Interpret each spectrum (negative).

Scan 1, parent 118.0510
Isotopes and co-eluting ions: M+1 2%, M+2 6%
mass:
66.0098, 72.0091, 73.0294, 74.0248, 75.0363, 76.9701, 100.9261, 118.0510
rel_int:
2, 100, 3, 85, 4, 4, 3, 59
Likely threonine, CC(O)C(N)C(=O)O (C4H9NO3, [M-H]-). Confidence 0.85. Observed at 378 s. Collision energy 77.
Peak assignments: 72.0091 C2H2NO2- (C2H6O lost); 74.0248 C2H4NO2- glycinate; 118.0510 precursor
Ranked candidates for C4H9NO3 [M-H]-: threonine, CC(O)C(N)C(=O)O (0.85); 2,3-dihydroxybutanamide, CC(O)C(O)C(N)=O (0.06); something else (0.09)

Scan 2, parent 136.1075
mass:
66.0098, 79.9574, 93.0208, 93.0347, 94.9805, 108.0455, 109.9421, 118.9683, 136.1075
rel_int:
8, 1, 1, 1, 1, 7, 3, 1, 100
Unknown. Observed at 379 s. Collision energy 77.

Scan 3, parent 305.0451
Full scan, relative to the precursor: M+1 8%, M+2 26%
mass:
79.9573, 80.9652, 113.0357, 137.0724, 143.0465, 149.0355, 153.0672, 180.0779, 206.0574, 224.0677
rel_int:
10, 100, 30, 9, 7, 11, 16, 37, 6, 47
Small ions: 153.0672 C7H9N2O2-, 143.0465 C5H7N2O3-, 137.0724 C7H9N2O-, 113.0357 C4H5N2O2-. Observed at 379 s. Collision energy 77.

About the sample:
Sample origin: Mus musculus
Instrument: Thermo orbitrap exploris 240
Sample metadata: treatment: 13C-labelled BCAA (Leu, Ile, Val) tracer; material: differentiated brown adipocytes; time: 2 h; genotype: control (empty vector); Cell; chromatography: HILIC; ACQUITY UPLC BEH Amide (100 × 2.1mm, 1.7um)
Title: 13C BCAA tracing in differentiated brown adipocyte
